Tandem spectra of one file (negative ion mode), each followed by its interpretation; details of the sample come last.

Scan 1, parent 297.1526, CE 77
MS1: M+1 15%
79.9572	100
93.0341	4	C6H5O-
114.9361	13
116.9342	14
119.0500	43	C8H7O-
120.0532	4
125.8995	6
183.0117	78	C8H7O3S-
184.0156	9
197.0271	4
216.0097	5
216.8301	4
297.1524	69	C16H25O3S- (precursor)
Result: Tentatively 4-decan-3-ylbenzenesulfonic acid, CCCCCCCC(CC)c1ccc(S(=O)(=O)O)cc1 or a related isomer (C16H26O3S, [M-H]-). Class: Benzene and substituted derivatives. Elutes at 3.3 min.
Candidates for C16H26O3S [M-H]-, with the chance of each: 4-decan-3-ylbenzenesulfonic acid, CCCCCCCC(CC)c1ccc(S(=O)(=O)O)cc1 0.26 | 4-decan-5-ylbenzenesulfonic acid, CCCCCC(CCCC)c1ccc(S(=O)(=O)O)cc1 0.13 | C10-LAS, CCCCCCC(CCC)c1ccc(S(=O)(=O)O)cc1 0.10 | 4-decan-2-ylbenzenesulfonic acid, CCCCCCCCC(C)c1ccc(S(=O)(=O)O)cc1 0.09 | not listed 0.42

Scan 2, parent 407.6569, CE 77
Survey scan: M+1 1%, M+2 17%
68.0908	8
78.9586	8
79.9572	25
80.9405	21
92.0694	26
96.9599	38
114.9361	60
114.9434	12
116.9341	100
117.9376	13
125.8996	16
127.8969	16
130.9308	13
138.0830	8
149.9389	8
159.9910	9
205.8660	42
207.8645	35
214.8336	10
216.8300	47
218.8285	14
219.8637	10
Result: Reads as inorganic or metal-containing ion. Elutes at 3.2 min.

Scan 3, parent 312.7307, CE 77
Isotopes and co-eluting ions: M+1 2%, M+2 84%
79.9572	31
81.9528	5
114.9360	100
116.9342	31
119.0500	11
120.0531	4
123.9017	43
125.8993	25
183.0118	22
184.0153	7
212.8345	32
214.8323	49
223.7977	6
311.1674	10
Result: Reads as inorganic or metal-containing ion. Elutes at 3.2 min.

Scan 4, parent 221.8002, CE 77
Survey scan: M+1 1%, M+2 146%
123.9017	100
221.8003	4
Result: Reads as inorganic or metal-containing ion. Elutes at 3.2 min.

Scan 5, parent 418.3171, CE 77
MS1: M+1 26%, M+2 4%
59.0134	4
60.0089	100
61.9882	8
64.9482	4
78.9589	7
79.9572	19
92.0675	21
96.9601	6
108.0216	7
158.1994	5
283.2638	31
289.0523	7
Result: Tentative formulas, best first: C22H44NO6- (score 0.78, explains 52%). Under C22H44NO6-: peaks explained: 283.2638 C18H35O2-, 60.0089 CH2NO2-. Elutes at 3.2 min.

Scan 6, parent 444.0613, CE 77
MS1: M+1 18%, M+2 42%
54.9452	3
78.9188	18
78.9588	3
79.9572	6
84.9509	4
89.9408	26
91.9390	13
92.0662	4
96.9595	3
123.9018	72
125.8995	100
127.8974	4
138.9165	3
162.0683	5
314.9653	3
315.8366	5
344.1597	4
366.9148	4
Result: Reads as inorganic or metal-containing ion. Elutes at 3.3 min.

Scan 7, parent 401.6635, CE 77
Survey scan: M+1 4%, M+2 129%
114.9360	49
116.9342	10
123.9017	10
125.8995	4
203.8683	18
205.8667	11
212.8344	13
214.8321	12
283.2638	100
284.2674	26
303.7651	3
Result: Reads as inorganic or metal-containing ion. Elutes at 3.3 min.

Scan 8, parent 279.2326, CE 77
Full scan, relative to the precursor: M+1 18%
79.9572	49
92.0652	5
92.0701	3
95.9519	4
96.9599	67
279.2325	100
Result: Ion formula probably C18H31O2-. Much of the strong signal is not assigned to this ion. Elutes at 3.2 min.

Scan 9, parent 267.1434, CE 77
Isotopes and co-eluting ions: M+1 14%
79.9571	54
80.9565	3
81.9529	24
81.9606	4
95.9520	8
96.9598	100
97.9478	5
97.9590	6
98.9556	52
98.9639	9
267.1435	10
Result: Reads as inorganic or metal-containing ion. Elutes at 3.2 min.

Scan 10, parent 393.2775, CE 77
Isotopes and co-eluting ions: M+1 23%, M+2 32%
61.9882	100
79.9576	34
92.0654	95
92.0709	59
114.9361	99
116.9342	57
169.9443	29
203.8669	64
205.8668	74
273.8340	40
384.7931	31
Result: The ion is C21H42ClO4-. This ion alone may not settle the call. Much of the strong signal is not assigned to this ion. Elutes at 3.3 min.

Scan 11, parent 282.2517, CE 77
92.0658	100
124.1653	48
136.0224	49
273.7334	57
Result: The ion is C18H33O2-. What was isolated is the M+1 isotope of that ion. Elutes at 3.3 min.

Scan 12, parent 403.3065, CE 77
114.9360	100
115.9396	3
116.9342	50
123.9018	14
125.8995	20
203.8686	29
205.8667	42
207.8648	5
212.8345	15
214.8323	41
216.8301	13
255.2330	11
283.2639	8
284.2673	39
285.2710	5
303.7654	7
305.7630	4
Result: Ion formula probably C22H43O6-. This ion alone may not settle the call. Much of the strong signal is not assigned to this ion. The spectrum may be mixed. Elutes at 3.3 min.

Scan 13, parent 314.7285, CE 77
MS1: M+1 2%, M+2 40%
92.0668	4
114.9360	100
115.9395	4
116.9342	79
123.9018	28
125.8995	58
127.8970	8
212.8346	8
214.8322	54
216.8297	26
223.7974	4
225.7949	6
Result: Reads as inorganic or metal-containing ion. Elutes at 3.3 min.

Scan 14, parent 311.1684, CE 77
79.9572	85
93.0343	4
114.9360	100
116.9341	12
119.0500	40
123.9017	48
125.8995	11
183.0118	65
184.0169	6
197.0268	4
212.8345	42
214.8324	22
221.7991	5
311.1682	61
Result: Ion C17H27O3S-, likely [M-H]- of C17H28O3S; structure open. The spectrum may be mixed. Elutes at 3.3 min.

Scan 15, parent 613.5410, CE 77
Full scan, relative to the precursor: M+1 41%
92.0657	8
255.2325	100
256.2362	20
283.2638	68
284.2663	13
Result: Tentative formulas, best first: C37H73O6- (score 0.72, explains 44%). Under C37H73O6-: fragment formulas: 283.2638 C18H35O2-, 255.2325 C16H31O2-. Elutes at 3.2 min.

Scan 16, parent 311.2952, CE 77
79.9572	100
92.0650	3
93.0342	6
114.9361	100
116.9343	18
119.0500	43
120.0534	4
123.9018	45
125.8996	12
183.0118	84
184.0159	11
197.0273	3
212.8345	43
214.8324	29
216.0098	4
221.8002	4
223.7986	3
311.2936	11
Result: The ion is C20H39O2-. This ion alone may not settle the call. Much of the strong signal is not assigned to this ion. The spectrum may be mixed. Elutes at 3.2 min.

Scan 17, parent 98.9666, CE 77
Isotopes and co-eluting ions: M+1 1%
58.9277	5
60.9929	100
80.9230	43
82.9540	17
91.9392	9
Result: Reads as inorganic or metal-containing ion. Elutes at 3.2 min.

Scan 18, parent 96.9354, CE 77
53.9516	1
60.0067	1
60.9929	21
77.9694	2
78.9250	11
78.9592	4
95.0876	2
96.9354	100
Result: Reads as inorganic or metal-containing ion. The spectrum may be mixed. Elutes at 3.2 min.

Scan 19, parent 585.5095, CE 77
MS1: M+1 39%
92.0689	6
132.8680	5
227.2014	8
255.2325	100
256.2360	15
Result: Tentative formulas, best first: C35H69O6- (score 0.78, explains 42%). Under C35H69O6-: peaks explained: 255.2325 C16H31O2-, 227.2014 C14H27O2-. Elutes at 3.3 min.

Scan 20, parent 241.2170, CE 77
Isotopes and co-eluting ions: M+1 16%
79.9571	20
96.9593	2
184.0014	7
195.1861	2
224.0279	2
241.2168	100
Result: The ion is C15H29O2-. Elutes at 3.3 min.

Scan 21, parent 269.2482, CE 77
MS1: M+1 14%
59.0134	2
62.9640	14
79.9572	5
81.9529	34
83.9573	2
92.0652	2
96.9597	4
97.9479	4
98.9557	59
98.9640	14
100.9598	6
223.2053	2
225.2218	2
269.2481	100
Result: Ion formula probably C17H33O2-. This ion alone may not settle the call. Much of the strong signal is not assigned to this ion. Elutes at 3.3 min.

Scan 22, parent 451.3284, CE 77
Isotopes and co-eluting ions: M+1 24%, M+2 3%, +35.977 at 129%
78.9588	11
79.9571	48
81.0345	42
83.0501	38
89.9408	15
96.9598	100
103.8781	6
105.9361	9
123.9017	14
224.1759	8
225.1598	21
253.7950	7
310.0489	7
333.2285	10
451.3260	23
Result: Unassigned. Elutes at 3.2 min.

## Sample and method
Mass spectrometer: Thermo Q Exactive Orbitrap
This injection: method: MS/MS negative mode; run type: pooled QC; chromatography: HILIC; SeQuant ZIC-pHILIC (150 x 4.2 mm, 5 um); material: Cultured cells
Data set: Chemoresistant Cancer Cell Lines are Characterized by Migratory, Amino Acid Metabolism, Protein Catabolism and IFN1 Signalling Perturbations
